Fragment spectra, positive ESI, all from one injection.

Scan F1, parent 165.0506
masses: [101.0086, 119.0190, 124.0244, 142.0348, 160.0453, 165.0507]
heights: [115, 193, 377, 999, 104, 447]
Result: Likely magnesium adduct ion: MgC6H9N2O2+. Elutes at 7.4 min. Energy setting: 30.

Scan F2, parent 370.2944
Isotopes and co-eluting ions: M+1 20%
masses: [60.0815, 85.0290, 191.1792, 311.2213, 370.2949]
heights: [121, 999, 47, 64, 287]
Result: Likely formula C21H40NO4 ([M]+, ion C21H40NO4+). Likely class: Fatty Acyls. Elutes at 7.5 min. Energy setting: 30.
Peaks: 370.2949 precursor | 311.2213 C18H31O4+ (C3H9N lost) | 191.1792 C14H23+ | 85.0290 C4H5O2+ | 60.0815 C3H10N+

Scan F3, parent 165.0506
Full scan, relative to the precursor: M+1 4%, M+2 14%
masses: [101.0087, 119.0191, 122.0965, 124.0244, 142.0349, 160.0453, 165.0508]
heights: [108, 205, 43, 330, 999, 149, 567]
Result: Likely magnesium adduct ion: MgC6H9N2O2+. Elutes at 7.3 min. Energy setting: 30.

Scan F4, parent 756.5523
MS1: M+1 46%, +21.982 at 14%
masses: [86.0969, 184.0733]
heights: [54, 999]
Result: Likely formula C42H78NO8P ([M+H]+, ion C42H79NO8P+). Likely class: Glycerophospholipids. Elutes at 7.4 min. Energy setting: 30.
Peaks: 184.0733 C5H15NO4P+ | 86.0969 C5H12N+

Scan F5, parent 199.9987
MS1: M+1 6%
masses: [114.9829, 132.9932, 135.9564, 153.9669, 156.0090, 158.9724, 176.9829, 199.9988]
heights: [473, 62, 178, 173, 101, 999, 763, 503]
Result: Likely inorganic or metal-containing ion. Elutes at 7.4 min. Energy setting: 30.

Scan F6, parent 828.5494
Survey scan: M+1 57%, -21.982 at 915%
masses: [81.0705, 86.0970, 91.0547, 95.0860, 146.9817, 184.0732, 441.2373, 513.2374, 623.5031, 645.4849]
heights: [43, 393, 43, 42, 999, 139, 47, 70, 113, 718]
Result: Likely formula C46H80NO8P ([M+Na]+, ion C46H80NNaO8P+). Elutes at 7.4 min. Energy setting: 30.
Peaks: 513.2374 C27H39NaO6P+ | 146.9817 C2H5NaO4P+ | 95.0860 C7H11+ | 91.0547 C7H7+ | 86.0970 C5H12N+ | 81.0705 C6H9+

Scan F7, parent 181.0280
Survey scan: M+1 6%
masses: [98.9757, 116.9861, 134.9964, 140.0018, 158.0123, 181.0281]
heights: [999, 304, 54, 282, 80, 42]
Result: Likely calcium adduct ion: CaC6H9N2O2+. Elutes at 7.4 min. Energy setting: 30.

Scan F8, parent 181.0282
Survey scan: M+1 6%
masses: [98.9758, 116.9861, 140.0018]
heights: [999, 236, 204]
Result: Likely calcium adduct ion: CaC6H9N2O2+. Elutes at 7.4 min. Energy setting: 30.

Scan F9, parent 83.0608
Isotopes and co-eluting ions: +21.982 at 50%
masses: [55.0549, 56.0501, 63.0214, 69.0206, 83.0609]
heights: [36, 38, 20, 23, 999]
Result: Best ion formula, uncertain: C4H7N2+. Elutes at 7.4 min. Energy setting: 30.

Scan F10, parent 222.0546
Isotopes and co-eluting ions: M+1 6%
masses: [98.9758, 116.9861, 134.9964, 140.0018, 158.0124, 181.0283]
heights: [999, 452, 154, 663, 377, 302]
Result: Likely calcium adduct ion: CaC8H12N3O2+. Elutes at 7.4 min. Energy setting: 30.

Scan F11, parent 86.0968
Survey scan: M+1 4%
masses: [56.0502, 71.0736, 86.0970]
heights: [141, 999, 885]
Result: Best ion formula, uncertain: C5H12N+. May be an in-source fragment. Elutes at 7.4 min. Energy setting: 30.
Peaks: 86.0970 precursor | 56.0502 C3H6N+ (C2H6 lost)

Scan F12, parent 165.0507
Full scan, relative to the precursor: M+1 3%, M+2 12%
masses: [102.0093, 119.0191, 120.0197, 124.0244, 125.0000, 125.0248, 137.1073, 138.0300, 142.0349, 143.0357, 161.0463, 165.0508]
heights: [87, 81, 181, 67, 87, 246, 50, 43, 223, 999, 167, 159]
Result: Likely magnesium adduct ion: MgC6H9N2O2+. This scan alone may not settle the call. Elutes at 7.5 min. Energy setting: 30.

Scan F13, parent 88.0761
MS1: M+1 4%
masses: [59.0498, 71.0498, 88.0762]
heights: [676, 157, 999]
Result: Best ion formula, uncertain: C4H10NO+. This scan alone may not settle the call. Elutes at 7.4 min. Energy setting: 30.
Peaks: 88.0762 precursor | 71.0498 C4H7O+ (NH3 lost) | 59.0498 C3H7O+ (CH3N lost)

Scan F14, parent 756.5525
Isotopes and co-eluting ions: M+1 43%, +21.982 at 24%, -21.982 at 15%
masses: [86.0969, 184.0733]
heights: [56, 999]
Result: Likely formula C42H78NO8P ([M+H]+, ion C42H79NO8P+). Likely class: Glycerophospholipids. Elutes at 7.4 min. Energy setting: 30.
Peaks: 184.0733 C5H15NO4P+ | 86.0969 C5H12N+

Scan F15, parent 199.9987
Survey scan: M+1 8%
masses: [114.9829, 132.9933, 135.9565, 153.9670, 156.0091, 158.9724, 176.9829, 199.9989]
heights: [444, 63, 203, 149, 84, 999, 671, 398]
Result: Likely inorganic or metal-containing ion. Elutes at 7.4 min. Energy setting: 30.

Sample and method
Sample origin: Mus musculus
Instrument: Thermo Q Exactive HF-X Orbitrap
Sample metadata: method: HILIC positive mode; extract: acetonitrile/methanol/water 4/4/2; material: Liver; genotype: hepatic Pptc7 knockout; treatment: fasting 18 h
Title: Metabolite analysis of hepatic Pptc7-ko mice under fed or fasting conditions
